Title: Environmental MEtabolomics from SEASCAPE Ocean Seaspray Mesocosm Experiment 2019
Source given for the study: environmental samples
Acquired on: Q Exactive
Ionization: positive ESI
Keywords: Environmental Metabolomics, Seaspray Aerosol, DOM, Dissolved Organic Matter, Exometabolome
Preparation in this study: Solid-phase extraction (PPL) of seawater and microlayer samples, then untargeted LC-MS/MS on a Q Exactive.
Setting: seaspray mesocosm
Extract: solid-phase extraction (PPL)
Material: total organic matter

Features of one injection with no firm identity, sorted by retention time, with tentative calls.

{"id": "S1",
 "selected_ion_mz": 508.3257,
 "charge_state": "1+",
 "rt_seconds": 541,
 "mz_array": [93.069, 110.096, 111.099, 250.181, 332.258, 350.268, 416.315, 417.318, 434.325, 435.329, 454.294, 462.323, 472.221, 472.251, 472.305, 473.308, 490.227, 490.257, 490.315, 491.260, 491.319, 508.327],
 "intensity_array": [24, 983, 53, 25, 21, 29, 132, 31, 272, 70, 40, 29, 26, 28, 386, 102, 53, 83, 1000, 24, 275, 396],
 "ann": ["", "C7H12N+", "", "", "", "", "C26H42NO3+", "", "C26H44NO4+", "", "", "", "", "", "C28H42NO5+", "", "", "", "C28H44NO6+", "", "", "C28H46NO7+ (precursor)"]}
-> Ion C28H46NO7+, likely [M+H]+ of C28H45NO7; structure open. (p = 0.74).
Ranked candidates for C28H45NO7 [M+H]+: Borrelidin J, CC(CC(C)CC(C)C(O)C(C#N)=CC=CCC(O)C1CCCC1C(=O)O)CC(C)C(O)CC(=O)O, p=8%; CC1CCC2N(C1)CC1C(C(O)C(O)C3(O)C1CC14OCC5(O)C(O)CCC1(C)C5CCC34)C2(C)O (in silico), p=8%; none of these, p=84%

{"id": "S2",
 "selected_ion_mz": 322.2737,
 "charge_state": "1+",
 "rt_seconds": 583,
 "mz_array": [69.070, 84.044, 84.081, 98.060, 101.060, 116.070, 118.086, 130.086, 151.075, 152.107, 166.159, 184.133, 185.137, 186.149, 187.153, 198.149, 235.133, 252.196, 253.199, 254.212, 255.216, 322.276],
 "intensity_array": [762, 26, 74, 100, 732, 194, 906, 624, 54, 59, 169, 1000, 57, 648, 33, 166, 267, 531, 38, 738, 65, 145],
 "ann": ["C5H9+", "", "C5H10N+", "C5H8NO+", "C5H9O2+", "C5H10NO2+", "C5H12NO2+", "C6H12NO2+", "C9H11O2+", "C9H14NO+", "C11H20N+", "C10H18NO2+", "", "C10H20NO2+", "", "C11H20NO2+", "", "C15H26NO2+", "", "C15H28NO2+", "", "C20H36NO2+ (precursor)"]}
-> Ion C20H36NO2+, likely [M+H]+ of C20H35NO2; structure open. (p = 0.87)

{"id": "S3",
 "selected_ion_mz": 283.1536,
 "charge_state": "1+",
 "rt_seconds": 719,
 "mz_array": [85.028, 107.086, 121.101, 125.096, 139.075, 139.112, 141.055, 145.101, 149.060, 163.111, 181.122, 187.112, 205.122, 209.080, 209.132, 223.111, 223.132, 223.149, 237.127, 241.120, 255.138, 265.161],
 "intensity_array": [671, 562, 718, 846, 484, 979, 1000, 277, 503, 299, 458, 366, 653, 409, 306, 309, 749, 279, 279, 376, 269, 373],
 "ann": ["C4H5O2+", "C8H11+", "C9H13+", "C8H13O+", "C8H11O2+", "C9H15O+", "C7H9O3+", "C11H13+", "C9H9O2+", "C11H15O+", "C11H17O2+", "C13H15O+", "C13H17O2+", "C11H13O4+", "", "", "C13H19O3+", "", "", "", "", ""]}
-> Ion C15H23O5+, likely [M+H]+ of C15H22O5; structure open. (p = 0.81).
Ranked candidates for C15H22O5 [M+H]+: CC(=O)OC1CC(C)(C)C2(OC(C)=CC2=O)C(C)(O)C1 (in silico), p=8%; CC(=O)OC1CC(=O)C(=O)C(C)=CC(C)(C)C(C)(O)C1, p=4%; none of these, p=88%

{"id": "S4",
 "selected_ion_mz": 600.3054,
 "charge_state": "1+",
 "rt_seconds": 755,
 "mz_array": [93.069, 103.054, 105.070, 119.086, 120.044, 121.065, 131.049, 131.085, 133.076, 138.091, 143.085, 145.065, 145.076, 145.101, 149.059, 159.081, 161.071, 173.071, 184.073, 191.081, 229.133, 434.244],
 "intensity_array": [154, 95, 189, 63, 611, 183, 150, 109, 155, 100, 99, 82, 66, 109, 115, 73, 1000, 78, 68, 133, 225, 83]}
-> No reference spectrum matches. Candidate ion formulas, none certain: C27H46N5O8S+ 0.09. By mass alone: 145.101 C11H13+, 145.076 C9H9N2+, 143.085 C11H11+, 138.091 C8H12NO+, 133.076 C8H9N2+, 131.085 C10H11+, 121.065 C8H9O+, 119.086 C9H11+, 105.070 C8H9+, 103.054 C8H7+, 93.069 C7H9+.

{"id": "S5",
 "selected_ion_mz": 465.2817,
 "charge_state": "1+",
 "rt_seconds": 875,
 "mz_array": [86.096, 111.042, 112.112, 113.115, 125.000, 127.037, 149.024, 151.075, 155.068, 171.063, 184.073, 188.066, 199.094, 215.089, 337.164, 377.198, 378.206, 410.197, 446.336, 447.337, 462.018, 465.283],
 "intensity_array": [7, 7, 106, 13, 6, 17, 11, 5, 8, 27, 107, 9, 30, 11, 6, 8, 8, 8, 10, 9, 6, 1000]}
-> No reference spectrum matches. No formula scored well. By mass alone: 151.075 C9H11O2+, 112.112 C7H14N+, 86.096 C5H12N+.

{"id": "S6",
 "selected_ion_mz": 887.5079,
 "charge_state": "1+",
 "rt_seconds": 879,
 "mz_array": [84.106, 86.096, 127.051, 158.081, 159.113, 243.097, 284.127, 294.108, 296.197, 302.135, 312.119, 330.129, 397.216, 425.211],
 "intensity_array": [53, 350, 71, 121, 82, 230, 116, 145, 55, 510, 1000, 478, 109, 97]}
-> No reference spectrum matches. No formula scored well. By mass alone: 158.081 C7H12NO3+, 86.096 C5H12N+. Commonly read as 86.096 (leucine or isoleucine immonium), though other structures fit.

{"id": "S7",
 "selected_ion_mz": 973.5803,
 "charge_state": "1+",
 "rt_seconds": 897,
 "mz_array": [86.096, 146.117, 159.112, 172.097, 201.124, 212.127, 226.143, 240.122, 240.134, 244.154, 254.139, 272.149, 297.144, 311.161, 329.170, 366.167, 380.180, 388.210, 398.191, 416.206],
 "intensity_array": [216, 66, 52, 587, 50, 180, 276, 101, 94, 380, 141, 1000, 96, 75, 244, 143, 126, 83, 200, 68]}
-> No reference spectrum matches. No formula scored well. By mass alone: 172.097 C8H14NO3+, 146.117 C7H16NO2+, 86.096 C5H12N+. Commonly read as 86.096 (leucine or isoleucine immonium), though other structures fit.

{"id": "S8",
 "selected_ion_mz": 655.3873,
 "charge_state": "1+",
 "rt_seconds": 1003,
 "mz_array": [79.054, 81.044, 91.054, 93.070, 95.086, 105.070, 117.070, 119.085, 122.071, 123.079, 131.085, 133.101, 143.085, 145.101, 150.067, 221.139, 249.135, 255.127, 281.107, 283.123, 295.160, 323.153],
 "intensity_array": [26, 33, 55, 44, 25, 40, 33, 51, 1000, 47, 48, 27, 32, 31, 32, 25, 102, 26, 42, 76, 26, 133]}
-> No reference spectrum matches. No formula scored well. By mass alone: 122.071 C6H8N3+, 119.085 C9H11+, 91.054 C7H7+.

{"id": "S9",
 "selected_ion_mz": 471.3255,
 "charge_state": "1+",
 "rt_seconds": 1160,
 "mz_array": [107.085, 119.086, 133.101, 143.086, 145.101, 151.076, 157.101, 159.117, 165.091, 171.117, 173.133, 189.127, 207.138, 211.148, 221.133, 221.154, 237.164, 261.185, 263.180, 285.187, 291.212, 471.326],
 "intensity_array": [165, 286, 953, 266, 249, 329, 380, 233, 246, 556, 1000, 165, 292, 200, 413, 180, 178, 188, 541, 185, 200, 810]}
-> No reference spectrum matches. Candidate ion formulas, none certain: C33H43O2+ 0.83. Under C33H43O2+: assigned ions: 263.180 C20H23+, 261.185 C17H25O2+, 237.164 C18H21+, 221.154 C14H21O2+, 221.133 C17H17+, 211.148 C16H19+, 207.138 C13H19O2+, 189.127 C13H17O+, 173.133 C13H17+, 171.117 C13H15+, 165.091 C10H13O2+, 159.117 C12H15+, 157.101 C12H13+, 151.076 C9H11O2+, 145.101 C11H13+, 143.086 C11H11+, 133.101 C10H13+, 119.086 C9H11+, 107.085 C8H11+.

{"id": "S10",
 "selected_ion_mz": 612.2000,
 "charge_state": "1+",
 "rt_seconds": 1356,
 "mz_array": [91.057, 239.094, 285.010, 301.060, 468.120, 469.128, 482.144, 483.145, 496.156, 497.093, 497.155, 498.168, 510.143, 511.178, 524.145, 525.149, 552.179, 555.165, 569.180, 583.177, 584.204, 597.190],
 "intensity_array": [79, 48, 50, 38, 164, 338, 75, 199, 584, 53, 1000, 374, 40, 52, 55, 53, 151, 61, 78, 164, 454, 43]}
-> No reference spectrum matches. No formula scored well. Neutral losses: CO to 584.204, C2H4O2 to 552.179.

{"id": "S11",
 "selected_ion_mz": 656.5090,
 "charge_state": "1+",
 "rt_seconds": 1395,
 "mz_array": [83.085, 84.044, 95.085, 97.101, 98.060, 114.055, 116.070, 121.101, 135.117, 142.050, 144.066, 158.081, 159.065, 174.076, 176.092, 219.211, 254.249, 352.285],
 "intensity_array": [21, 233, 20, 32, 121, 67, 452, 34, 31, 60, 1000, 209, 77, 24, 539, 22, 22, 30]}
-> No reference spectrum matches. Candidate ion formulas, none certain: C37H70NO8+ 0.87. Under C37H70NO8+: fragments: 176.092 C7H14NO4+, 159.065 C7H11O4+, 158.081 C7H12NO3+, 144.066 C6H10NO3+, 142.050 C6H8NO3+, 116.070 C5H10NO2+, 114.055 C5H8NO2+, 98.060 C5H8NO+, 84.044 C4H6NO+.

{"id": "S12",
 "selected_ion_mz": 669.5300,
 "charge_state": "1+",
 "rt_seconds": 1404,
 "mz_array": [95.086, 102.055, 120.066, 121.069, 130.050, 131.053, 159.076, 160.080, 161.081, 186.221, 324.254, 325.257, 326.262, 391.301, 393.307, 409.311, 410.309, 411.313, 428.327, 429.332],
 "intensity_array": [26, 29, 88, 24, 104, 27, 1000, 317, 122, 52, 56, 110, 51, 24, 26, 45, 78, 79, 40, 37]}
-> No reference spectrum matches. No formula scored well. By mass alone: 159.076 C6H11N2O3+, 130.050 C5H8NO3+, 120.066 C4H10NO3+.

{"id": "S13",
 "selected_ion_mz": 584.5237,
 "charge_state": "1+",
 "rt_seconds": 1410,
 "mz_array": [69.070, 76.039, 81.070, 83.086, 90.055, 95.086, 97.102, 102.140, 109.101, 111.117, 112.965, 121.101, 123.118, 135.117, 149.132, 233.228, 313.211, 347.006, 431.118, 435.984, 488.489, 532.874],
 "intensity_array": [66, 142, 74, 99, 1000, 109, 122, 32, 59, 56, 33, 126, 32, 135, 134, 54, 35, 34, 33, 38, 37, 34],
 "ann": ["C5H9+", "", "C6H9+", "C6H11+", "", "C7H11+", "C7H13+", "", "C8H13+", "C8H15+", "", "C9H13+", "", "C10H15+", "C11H17+", "", "", "", "", "", "", ""]}
-> Best ion formula, uncertain: C35H70NO5+. (p = 0.58)

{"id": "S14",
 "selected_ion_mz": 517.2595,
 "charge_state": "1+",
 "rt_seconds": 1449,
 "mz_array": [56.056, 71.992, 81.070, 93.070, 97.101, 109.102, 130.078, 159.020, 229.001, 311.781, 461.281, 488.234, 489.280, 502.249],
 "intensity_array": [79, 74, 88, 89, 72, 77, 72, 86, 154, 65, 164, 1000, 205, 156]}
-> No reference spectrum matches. No formula scored well. By mass alone: 97.101 C7H13+, 81.070 C6H9+.

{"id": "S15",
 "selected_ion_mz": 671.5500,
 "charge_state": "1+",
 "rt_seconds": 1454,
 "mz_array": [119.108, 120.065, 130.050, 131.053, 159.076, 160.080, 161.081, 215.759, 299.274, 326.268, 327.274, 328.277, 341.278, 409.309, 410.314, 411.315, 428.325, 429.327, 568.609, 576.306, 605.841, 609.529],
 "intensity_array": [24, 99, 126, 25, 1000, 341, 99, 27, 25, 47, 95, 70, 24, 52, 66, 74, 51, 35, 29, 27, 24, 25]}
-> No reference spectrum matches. No formula scored well. By mass alone: 159.076 C6H11N2O3+, 130.050 C5H8NO3+, 120.065 C4H10NO3+.

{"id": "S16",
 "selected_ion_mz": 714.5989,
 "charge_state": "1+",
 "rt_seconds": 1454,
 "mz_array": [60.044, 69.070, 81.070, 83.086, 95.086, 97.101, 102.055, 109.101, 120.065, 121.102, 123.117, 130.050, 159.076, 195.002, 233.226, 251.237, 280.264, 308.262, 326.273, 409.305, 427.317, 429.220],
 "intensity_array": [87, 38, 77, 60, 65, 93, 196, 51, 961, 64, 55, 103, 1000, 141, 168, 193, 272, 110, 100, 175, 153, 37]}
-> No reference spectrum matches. Candidate ion formulas, none certain: C40H80N3O7+ 0.13. By mass alone: 159.076 C6H11N2O3+, 130.050 C5H8NO3+, 120.065 C4H10NO3+, 109.101 C8H13+, 102.055 C4H8NO2+, 97.101 C7H13+, 95.086 C7H11+, 83.086 C6H11+, 81.070 C6H9+, 60.044 C2H6NO+.

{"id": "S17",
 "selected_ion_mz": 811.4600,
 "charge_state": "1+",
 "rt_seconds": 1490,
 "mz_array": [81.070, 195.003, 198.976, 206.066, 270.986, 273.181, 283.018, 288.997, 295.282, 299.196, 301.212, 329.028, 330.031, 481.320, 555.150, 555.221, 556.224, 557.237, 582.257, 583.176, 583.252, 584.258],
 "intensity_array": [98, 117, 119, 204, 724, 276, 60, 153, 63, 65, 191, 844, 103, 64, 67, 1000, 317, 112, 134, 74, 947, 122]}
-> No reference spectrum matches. No formula scored well. By mass alone: 81.070 C6H9+.
